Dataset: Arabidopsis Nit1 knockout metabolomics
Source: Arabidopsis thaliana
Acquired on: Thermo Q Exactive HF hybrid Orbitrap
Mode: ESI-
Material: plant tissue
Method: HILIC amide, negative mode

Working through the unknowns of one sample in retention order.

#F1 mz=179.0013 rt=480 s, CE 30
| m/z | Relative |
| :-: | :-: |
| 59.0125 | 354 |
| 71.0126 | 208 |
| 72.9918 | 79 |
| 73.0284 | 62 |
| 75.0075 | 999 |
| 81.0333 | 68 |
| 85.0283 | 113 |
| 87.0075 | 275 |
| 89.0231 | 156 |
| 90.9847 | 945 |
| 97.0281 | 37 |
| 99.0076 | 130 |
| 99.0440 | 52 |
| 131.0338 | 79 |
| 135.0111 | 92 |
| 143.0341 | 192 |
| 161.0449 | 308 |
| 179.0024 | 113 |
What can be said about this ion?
Formula candidates: C5H7O5S-, score 0.86. Top candidate: [M-H]- of C5H8O5S. If C5H7O5S-: assigned ions: 135.0111 C4H7O3S-, 131.0338 C5H7O4-, 99.0440 C5H7O2-, 99.0076 C4H3O3-, 90.9847 C2H3O2S-, 89.0231 C3H5O3-, 87.0075 C3H3O3-, 85.0283 C4H5O2-, 81.0333 C5H5O-, 75.0075 C2H3O3-, 73.0284 C3H5O2-, 72.9918 C2HO3-, 71.0126 C3H3O2-, 59.0125 C2H3O2-. The spectrum may be mixed.

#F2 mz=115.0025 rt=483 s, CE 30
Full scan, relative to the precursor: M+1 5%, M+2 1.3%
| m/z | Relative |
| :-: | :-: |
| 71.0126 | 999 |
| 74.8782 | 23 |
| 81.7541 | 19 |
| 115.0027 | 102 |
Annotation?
Ion C4H3O4-, likely [M-H]- of C4H4O4; structure open. A better scan would help confirm this. Estimated probability 0.84.
Peak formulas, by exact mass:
- 115.0027 precursor
- 71.0126 C3H3O2- (CO2 lost)
Structure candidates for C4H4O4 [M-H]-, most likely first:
- 0.33 Fumaric acid, O=C(O)C=CC(=O)O
- 0.03 3-hydroxy-4-oxobut-2-enoic acid, O=CC(O)=CC(=O)O
- 0.64 something else

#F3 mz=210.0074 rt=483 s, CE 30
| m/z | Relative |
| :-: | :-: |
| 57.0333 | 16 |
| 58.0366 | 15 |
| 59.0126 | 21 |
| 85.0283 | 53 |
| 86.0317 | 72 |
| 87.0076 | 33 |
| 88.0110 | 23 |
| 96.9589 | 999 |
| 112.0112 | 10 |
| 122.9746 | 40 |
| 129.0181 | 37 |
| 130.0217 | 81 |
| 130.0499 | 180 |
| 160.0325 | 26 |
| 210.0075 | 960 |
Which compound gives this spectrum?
Ion C5H8NO6S-, likely [M-H]- of C5H9NO6S; structure open. Estimated probability 0.72. The spectrum may be mixed.
Peak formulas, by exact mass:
- 210.0075 precursor
- 130.0499 C5H8NO3- (SO3 lost)
- 96.9589 HO4S-
- 85.0283 C4H5O2-

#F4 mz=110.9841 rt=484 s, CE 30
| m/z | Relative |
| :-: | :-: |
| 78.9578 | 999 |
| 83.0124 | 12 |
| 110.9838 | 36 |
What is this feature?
Tentatively Methyl dihydrogen phosphate, COP(=O)(O)O (CH5O4P, [M-H]-). A better scan would help confirm this. Estimated probability 0.69.
Peak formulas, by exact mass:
- 110.9838 precursor
- 78.9578 O3P- (CH4O lost)
Structure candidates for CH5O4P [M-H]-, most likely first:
- 0.69 Methyl dihydrogen phosphate, COP(=O)(O)O
- 0.31 something else

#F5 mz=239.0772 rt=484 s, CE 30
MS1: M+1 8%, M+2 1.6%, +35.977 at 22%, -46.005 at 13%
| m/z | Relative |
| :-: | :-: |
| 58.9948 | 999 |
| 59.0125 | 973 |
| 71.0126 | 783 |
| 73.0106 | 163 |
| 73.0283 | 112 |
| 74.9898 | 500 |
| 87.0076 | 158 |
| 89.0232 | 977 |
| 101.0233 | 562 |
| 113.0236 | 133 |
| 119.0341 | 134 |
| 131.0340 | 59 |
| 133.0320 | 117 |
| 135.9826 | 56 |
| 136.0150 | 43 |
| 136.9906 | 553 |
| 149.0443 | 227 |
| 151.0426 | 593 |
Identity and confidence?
Ion formula probably C8H15O8-. Estimated probability 0.87.
Peak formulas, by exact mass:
- 149.0443 C5H9O5- (C3H6O3 lost)
- 131.0340 C5H7O4-
- 119.0341 C4H7O4-
- 113.0236 C5H5O3-
- 101.0233 C4H5O3-
- 89.0232 C3H5O3-
- 87.0076 C3H3O3-
- 73.0283 C3H5O2-
- 71.0126 C3H3O2-
- 59.0125 C2H3O2-

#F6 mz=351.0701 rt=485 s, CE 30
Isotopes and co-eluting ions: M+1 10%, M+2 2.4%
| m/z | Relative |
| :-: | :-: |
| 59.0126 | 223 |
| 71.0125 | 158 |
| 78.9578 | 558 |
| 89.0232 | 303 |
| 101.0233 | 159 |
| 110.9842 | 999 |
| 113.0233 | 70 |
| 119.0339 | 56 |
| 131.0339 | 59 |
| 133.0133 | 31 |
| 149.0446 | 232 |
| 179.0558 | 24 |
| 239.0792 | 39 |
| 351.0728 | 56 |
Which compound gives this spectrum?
Small ions: 89.0232 C3H5O3-, 71.0125 C3H3O2-, 59.0126 C2H3O2-. Often a marker: 89.0232 (lactate); isomers are possible. Formula candidates: C9H20O12P-, score 0.50; C10H16N4O8P-, score 0.47.

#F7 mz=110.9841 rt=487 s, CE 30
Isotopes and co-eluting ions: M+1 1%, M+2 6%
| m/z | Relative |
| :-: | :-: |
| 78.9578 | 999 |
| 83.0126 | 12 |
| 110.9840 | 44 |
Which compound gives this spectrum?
Tentatively Methyl dihydrogen phosphate, COP(=O)(O)O (CH5O4P, [M-H]-). A better scan would help confirm this. Estimated probability 0.69.
Peak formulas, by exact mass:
- 110.9840 precursor
- 78.9578 O3P- (CH4O lost)
Structure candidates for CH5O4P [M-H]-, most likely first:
- 0.69 Methyl dihydrogen phosphate, COP(=O)(O)O
- 0.31 something else

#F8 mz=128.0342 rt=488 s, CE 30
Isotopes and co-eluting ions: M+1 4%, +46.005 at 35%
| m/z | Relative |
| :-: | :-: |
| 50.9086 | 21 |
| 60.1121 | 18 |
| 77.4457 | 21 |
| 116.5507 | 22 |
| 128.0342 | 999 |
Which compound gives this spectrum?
The ion is C5H6NO3-. A better scan would help confirm this.

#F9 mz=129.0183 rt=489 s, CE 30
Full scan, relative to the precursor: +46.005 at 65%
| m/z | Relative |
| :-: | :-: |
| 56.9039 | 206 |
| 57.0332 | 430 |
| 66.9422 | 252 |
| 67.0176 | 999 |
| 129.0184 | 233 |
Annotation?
Ion formula probably C5H5O4-. Estimated probability 0.77.
Peak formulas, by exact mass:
- 129.0184 precursor
- 67.0176 C4H3O- (CH2O3 lost)
- 57.0332 C3H5O- (C2O3 lost)

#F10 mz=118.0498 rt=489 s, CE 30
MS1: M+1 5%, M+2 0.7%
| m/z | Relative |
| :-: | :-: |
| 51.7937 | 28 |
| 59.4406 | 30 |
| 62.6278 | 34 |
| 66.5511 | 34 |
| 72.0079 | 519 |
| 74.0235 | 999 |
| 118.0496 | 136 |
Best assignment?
C4H9NO3, seen as [M-H]-; assigned to threonine, CC(O)C(N)C(=O)O. Likely class: Carboxylic acids and derivatives. Estimated probability 0.93.
Peak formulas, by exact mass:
- 118.0496 precursor
- 74.0235 C2H4NO2- glycinate
- 72.0079 C2H2NO2- (C2H6O lost)
Structure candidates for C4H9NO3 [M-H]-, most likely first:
- 0.93 threonine, CC(O)C(N)C(=O)O
- 0.07 something else

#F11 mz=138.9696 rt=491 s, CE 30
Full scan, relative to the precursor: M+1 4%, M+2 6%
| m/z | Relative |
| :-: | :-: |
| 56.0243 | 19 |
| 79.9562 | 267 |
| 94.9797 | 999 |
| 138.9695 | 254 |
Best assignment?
Tentatively Sulfoacetic acid, O=C(O)CS(=O)(=O)O (C2H4O5S, [M-H]-). Likely class: Organic sulfonic acids and derivatives. Estimated probability 0.60.
Peak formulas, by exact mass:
- 138.9695 precursor
- 94.9797 CH3O3S- (CO2 lost)
Structure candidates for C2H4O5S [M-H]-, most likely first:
- 0.60 Sulfoacetic acid, O=C(O)CS(=O)(=O)O
- 0.03 carboxy methanesulfonate, CS(=O)(=O)OC(=O)O
- 0.37 something else

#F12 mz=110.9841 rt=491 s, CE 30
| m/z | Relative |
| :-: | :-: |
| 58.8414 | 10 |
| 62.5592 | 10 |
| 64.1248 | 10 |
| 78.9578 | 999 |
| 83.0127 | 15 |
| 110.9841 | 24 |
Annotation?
Tentatively Methyl dihydrogen phosphate, COP(=O)(O)O (CH5O4P, [M-H]-). A better scan would help confirm this. Estimated probability 0.69.
Peak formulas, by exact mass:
- 110.9841 precursor
- 78.9578 O3P- (CH4O lost)
Structure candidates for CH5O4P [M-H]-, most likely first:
- 0.69 Methyl dihydrogen phosphate, COP(=O)(O)O
- 0.31 something else

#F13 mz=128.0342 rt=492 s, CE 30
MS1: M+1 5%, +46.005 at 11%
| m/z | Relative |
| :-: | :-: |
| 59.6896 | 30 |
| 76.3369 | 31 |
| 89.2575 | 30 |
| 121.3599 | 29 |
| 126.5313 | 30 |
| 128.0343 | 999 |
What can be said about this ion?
The ion is C5H6NO3-. A better scan would help confirm this.

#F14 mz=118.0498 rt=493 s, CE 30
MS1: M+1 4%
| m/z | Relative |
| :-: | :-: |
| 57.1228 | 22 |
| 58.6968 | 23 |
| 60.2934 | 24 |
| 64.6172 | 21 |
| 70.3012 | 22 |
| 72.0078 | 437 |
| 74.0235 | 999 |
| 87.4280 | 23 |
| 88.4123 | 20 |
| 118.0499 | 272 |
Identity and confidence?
C4H9NO3, seen as [M-H]-; assigned to threonine, CC(O)C(N)C(=O)O. Likely class: Carboxylic acids and derivatives. Estimated probability 0.93.
Peak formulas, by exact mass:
- 118.0499 precursor
- 74.0235 C2H4NO2- glycinate
- 72.0078 C2H2NO2- (C2H6O lost)
Structure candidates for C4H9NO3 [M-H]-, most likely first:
- 0.93 threonine, CC(O)C(N)C(=O)O
- 0.07 something else

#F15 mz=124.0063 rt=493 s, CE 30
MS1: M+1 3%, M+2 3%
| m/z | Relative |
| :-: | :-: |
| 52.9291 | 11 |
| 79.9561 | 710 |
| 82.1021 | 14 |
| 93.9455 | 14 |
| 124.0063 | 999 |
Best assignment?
Ion formula probably C2H6NO3S-. Estimated probability 0.52.
Structure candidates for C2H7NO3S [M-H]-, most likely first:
- 0.48 Taurine, NCCS(=O)(=O)O
- 0.52 something else

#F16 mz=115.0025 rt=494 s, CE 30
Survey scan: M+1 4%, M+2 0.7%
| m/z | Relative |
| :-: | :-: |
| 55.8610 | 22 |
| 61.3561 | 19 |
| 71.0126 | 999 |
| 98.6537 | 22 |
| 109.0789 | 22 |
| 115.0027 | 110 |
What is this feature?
Likely Malic acid, O=C(O)CC(O)C(=O)O (C4H6O5, [M-H-H2O]-). Another ion of the same compound would help confirm this. Estimated probability 0.73.
Peak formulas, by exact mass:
- 115.0027 precursor
- 71.0126 C3H3O2- (CO2 lost)

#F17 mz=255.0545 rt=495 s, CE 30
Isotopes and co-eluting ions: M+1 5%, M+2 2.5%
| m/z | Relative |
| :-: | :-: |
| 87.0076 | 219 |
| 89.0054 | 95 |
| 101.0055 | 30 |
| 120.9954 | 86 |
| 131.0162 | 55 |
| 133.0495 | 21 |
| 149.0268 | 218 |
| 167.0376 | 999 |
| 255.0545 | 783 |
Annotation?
Ion formula probably C8H15O7S-. Estimated probability 0.75.
Peak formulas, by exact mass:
- 255.0545 precursor
- 167.0376 C5H11O4S- (C3H4O3 lost)
- 149.0268 C5H9O3S-
- 131.0162 C5H7O2S-
- 120.9954 C3H5O3S-
- 89.0054 C3H5OS-
- 87.0076 C3H3O3-

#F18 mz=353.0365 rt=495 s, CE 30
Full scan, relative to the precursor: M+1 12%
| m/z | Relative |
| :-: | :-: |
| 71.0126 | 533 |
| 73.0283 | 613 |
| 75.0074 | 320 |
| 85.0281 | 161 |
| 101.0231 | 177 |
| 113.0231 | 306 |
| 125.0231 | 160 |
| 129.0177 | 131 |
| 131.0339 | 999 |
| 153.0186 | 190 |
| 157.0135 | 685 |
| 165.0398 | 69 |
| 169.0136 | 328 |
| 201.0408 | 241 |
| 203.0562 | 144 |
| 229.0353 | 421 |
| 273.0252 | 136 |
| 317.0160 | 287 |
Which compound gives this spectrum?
Ion C11H13O13-, likely [M-H]- of C11H14O13; structure open. Estimated probability 0.86.
Peak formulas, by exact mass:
- 273.0252 C10H9O9- (CH4O4 lost)
- 229.0353 C9H9O7-
- 203.0562 C8H11O6-
- 201.0408 C8H9O6-
- 169.0136 C7H5O5-
- 165.0398 C5H9O6-
- 157.0135 C6H5O5-
- 153.0186 C7H5O4-
- 131.0339 C5H7O4-
- 129.0177 C5H5O4-
- 125.0231 C6H5O3-
- 113.0231 C5H5O3-
- 101.0231 C4H5O3-
- 85.0281 C4H5O2-
- 75.0074 C2H3O3-
- 73.0283 C3H5O2-
- 71.0126 C3H3O2-

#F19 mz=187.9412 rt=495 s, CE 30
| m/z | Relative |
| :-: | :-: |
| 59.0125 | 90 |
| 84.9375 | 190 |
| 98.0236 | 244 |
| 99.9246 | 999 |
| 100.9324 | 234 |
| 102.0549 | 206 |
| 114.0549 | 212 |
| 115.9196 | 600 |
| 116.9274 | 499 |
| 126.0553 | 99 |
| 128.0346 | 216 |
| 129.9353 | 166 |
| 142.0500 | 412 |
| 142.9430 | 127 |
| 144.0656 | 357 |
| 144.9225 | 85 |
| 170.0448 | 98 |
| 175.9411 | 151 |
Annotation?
Reads as inorganic or metal-containing ion. Estimated probability 0.80.

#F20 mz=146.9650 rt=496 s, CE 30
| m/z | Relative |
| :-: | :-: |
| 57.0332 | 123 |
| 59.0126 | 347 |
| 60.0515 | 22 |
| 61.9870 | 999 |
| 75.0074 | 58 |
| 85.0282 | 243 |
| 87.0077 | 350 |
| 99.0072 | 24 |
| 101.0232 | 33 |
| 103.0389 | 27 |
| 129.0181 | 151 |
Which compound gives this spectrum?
Unassigned. The spectrum may be mixed.

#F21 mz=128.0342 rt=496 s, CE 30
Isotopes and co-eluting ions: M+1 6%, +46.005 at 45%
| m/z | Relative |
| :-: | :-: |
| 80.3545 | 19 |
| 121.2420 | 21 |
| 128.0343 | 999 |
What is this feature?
The ion is C5H6NO3-. A better scan would help confirm this.

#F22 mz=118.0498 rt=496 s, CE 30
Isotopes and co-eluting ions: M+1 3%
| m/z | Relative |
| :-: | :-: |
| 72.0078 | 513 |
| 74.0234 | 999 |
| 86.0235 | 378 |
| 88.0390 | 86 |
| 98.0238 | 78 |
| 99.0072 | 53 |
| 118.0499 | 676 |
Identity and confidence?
Ion C4H8NO3-, likely [M-H]- of C4H9NO3; structure open. Estimated probability 0.89.
Peak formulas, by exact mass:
- 118.0499 precursor
- 88.0390 C3H6NO2- (CH2O lost)
- 86.0235 C3H4NO2- (CH4O lost)
- 74.0234 C2H4NO2- (C2H4O lost)
- 72.0078 C2H2NO2- (C2H6O lost)
Structure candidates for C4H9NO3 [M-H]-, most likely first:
- 0.25 threonine, CC(O)C(N)C(=O)O
- 0.16 2,3-dihydroxybutanamide, CC(O)C(O)C(N)=O
- 0.09 O-methylserine, COCC(N)C(=O)O
- 0.50 something else

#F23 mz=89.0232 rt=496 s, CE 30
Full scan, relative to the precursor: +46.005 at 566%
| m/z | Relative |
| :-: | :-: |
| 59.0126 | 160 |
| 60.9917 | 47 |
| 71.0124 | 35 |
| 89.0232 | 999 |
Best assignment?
Ion C3H5O3-, likely [M-H]- of C3H6O3; structure open. Estimated probability 0.89.
Peak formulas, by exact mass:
- 89.0232 precursor
- 71.0124 C3H3O2- (H2O lost)
- 60.9917 CHO3- (C2H4 lost)
- 59.0126 C2H3O2- (CH2O lost)
Structure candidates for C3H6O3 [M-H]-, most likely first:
- 0.25 3-hydroxypropionic acid, O=C(O)CCO
- 0.14 Dihydroxyacetone, O=C(CO)CO
- 0.03 oxetane-2,2-diol, OC1(O)CCO1
- 0.58 something else

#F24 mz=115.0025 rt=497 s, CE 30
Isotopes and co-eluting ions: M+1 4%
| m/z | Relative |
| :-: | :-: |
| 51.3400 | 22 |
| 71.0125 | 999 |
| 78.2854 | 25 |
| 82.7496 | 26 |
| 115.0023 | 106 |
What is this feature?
Ion C4H3O4-, likely [M-H]- of C4H4O4; structure open. A better scan would help confirm this. Estimated probability 0.78.
Peak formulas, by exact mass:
- 115.0023 precursor
- 71.0125 C3H3O2- (CO2 lost)
Structure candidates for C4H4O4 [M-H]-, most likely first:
- 0.33 Fumaric acid, O=C(O)C=CC(=O)O
- 0.03 3-hydroxy-4-oxobut-2-enoic acid, O=CC(O)=CC(=O)O
- 0.64 something else

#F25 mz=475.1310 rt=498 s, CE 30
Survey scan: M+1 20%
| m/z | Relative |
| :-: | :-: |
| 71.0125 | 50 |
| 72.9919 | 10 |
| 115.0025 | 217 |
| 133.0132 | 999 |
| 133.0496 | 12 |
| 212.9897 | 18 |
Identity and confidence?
Ion formula probably C16H27O16-. Estimated probability 0.51.
Peak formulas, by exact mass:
- 133.0132 C4H5O5-
- 115.0025 C4H3O4-
- 71.0125 C3H3O2-
